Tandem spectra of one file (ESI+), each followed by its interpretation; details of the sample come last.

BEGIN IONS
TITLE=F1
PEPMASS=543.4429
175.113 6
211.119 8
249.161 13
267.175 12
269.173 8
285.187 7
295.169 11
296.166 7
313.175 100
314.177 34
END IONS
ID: Best ion formula, uncertain: C30H59N2O6+. This ion alone may not settle the call. Some main peaks are unassigned, so the spectrum may be mixed. RT = 14.1 min

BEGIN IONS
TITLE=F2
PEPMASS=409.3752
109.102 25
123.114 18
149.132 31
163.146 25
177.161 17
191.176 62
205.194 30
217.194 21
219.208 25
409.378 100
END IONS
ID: Fragments with one fitting formula: 109.102 C8H13+. Ranked ion formulas (unconfirmed): C25H49N2O2+ (score 0.08, explains 87%). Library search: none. RT = 14.2 min

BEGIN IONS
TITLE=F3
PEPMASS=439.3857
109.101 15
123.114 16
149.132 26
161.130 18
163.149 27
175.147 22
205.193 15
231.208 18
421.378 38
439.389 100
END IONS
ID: Losses from the precursor: H2O to 421.378. Ranked ion formulas (unconfirmed): C26H51N2O3+ (score 0.73, explains 90%). Top candidate: [M+H]+ of C26H50N2O3. If C26H51N2O3+: assigned ions: 421.378 C26H49N2O2+, 175.147 C13H19+, 163.149 C12H19+, 161.130 C7H17N2O2+, 149.132 C11H17+, 109.101 C8H13+. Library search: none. RT = 14.4 min

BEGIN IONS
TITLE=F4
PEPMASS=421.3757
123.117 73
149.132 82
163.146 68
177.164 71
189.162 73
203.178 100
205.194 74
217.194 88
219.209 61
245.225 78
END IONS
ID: Ranked ion formulas (unconfirmed): C26H49N2O2+ (score 0.29, explains 100%). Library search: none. RT = 14.4 min

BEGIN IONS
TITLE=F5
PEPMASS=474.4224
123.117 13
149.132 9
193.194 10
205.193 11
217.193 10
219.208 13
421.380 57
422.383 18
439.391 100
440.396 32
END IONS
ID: Best ion formula, uncertain: C31H54NO2+. What was isolated is the M+2 isotope of that ion. RT = 14.5 min

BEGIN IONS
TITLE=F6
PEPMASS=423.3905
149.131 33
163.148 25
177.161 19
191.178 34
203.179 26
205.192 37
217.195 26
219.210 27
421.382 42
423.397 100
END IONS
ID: Ranked ion formulas (unconfirmed): C26H51N2O2+ (score 0.15, explains 92%). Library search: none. RT = 14.5 min

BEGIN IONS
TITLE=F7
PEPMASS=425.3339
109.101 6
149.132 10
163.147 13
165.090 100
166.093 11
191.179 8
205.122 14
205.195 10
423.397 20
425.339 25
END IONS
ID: Best ion formula, uncertain: C27H46NaO2+. This ion alone may not settle the call. RT = 14.7 min.
Fragment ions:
109.101 C8H13+
149.132 C11H17+
425.339 C27H46NaO2+ (precursor)

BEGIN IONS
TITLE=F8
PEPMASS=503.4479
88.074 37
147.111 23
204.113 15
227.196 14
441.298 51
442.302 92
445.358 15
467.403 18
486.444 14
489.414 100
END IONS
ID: Fragments with one fitting formula: 88.074 C4H10NO+. No formula scored well. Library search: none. RT = 14.7 min

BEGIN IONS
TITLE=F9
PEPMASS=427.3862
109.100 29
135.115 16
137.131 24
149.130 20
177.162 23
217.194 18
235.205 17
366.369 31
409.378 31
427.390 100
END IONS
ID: Losses from the precursor: H2O to 409.378. Ranked ion formulas (unconfirmed): C25H51N2O3+ (score 0.85, explains 91%). Top candidate: [M+H]+ of C25H50N2O3. If C25H51N2O3+: peaks explained: 409.378 C25H49N2O2+, 366.369 C24H48NO+, 217.194 C16H25+, 177.162 C13H21+, 149.130 C11H17+, 137.131 C10H17+, 135.115 C10H15+, 109.100 C8H13+. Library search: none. RT = 14.8 min

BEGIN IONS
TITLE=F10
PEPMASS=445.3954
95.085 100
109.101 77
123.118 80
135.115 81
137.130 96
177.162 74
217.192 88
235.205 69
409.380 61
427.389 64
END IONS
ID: Fragments with one fitting formula: 123.118 C9H15+. No formula scored well. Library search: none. RT = 14.8 min

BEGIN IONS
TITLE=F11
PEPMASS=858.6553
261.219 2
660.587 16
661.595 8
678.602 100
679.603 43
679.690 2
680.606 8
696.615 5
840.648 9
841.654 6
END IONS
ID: Probably HexCer 42:2;O5, C48H91NO11, as [M+H]+. RT = 14.8 min.
Fragment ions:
660.587 C42H78NO4+
678.602 C42H80NO5+
696.615 C42H82NO6+
840.648 C48H90NO10+

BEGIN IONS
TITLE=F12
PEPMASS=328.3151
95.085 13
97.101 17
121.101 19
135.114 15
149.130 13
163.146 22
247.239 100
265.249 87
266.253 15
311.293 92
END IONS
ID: Fragments with one fitting formula: 97.101 C7H13+. No formula scored well. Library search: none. RT = 14.8 min

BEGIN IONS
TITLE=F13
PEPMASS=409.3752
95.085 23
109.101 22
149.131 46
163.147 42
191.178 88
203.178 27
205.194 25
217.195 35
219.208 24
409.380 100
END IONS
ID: Fragments with one fitting formula: 109.101 C8H13+. Ranked ion formulas (unconfirmed): C25H49N2O2+ (score 0.11, explains 89%). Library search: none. RT = 14.9 min

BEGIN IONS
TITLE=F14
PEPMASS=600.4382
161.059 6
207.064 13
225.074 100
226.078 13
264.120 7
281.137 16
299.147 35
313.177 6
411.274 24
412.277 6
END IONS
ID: Ranked ion formulas (unconfirmed): C33H63NO6P+ (score 0.39, explains 100%). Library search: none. RT = 15.2 min

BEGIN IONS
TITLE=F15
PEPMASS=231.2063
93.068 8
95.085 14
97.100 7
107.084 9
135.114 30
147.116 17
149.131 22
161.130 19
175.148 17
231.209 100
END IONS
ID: Fragments with one fitting formula: 97.100 C7H13+. No formula scored well. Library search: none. RT = 15.4 min

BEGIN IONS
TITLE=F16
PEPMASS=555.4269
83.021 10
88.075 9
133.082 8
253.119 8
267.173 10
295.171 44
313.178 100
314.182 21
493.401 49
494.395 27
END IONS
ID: Fragments with one fitting formula: 88.075 C4H10NO+. No formula scored well. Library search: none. RT = 15.5 min

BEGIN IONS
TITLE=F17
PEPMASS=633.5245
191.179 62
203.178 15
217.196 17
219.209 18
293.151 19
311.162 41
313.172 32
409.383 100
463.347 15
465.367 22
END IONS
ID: No formula scored well. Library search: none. RT = 15.6 min

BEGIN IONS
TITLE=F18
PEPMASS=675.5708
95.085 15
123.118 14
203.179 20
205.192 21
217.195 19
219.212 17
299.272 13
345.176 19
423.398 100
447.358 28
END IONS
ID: Fragments with one fitting formula: 123.118 C9H15+. No formula scored well. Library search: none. RT = 15.6 min

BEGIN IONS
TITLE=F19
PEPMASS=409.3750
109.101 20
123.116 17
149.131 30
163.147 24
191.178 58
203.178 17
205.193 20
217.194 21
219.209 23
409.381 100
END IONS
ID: Ranked ion formulas (unconfirmed): C25H49N2O2+ (score 0.21, explains 100%). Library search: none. RT = 15.8 min

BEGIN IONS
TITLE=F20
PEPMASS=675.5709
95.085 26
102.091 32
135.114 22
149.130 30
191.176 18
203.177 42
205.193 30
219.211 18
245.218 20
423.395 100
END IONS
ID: No formula scored well. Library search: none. RT = 16.1 min

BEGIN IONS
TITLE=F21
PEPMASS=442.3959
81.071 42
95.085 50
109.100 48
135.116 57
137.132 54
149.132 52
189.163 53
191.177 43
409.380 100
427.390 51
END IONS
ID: Fragments with one fitting formula: 81.071 C6H9+. No formula scored well. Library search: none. RT = 16.2 min

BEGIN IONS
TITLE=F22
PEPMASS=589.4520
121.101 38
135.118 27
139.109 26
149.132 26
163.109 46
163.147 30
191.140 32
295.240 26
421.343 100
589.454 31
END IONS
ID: Fragments with one fitting formula: 135.118 C10H15+. No formula scored well. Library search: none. RT = 16.4 min

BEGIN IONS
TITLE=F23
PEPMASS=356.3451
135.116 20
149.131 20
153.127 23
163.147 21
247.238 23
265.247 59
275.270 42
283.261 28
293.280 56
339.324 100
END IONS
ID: No formula scored well. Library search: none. RT = 16.4 min

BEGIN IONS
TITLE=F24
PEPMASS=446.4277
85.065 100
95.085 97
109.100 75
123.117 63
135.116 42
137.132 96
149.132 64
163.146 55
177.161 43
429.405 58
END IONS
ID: No formula scored well. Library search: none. RT = 16.5 min

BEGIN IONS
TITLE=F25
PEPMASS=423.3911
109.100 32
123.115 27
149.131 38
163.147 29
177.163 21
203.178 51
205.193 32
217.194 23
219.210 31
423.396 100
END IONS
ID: Ranked ion formulas (unconfirmed): C26H51N2O2+ (score 0.11, explains 94%). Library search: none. RT = 16.6 min

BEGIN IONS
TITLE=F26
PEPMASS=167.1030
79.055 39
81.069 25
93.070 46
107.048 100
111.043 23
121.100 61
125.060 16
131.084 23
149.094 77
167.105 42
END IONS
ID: Ranked ion formulas (unconfirmed): C8H16NaO2+ (score 0.08, explains 86%). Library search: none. RT = 16.6 min

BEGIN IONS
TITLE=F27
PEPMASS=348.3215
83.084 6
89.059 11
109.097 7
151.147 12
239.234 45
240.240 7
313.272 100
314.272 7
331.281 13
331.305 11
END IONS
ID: Fragments with one fitting formula: 89.059 C4H9O2+, 83.084 C6H11+. No formula scored well. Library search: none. RT = 16.8 min

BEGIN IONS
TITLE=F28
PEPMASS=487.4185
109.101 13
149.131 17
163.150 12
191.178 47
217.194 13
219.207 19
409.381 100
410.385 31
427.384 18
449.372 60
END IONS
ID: Ranked ion formulas (unconfirmed): C32H55O3+ (score 0.16, explains 76%). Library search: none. RT = 16.9 min

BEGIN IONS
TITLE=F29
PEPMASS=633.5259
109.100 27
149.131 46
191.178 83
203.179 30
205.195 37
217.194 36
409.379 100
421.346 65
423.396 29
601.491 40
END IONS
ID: Ranked ion formulas (unconfirmed): C43H69O3+ (score 0.28, explains 89%). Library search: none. RT = 16.9 min

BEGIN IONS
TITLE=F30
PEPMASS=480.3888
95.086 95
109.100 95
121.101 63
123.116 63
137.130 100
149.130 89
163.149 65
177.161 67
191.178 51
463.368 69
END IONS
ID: Fragments with one fitting formula: 163.149 C12H19+, 95.086 C7H11+. No formula scored well. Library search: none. RT = 16.9 min

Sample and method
Source: Euphorbia lathyris
Mass spectrometer: Maxis II q-TOF
Study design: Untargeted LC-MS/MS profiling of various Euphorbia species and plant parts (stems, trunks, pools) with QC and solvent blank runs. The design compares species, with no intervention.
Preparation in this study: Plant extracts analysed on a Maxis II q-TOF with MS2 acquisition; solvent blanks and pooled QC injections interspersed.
Sample: material: stem
Title: Various plant parts
Tags: Euphorbia, LC-MS
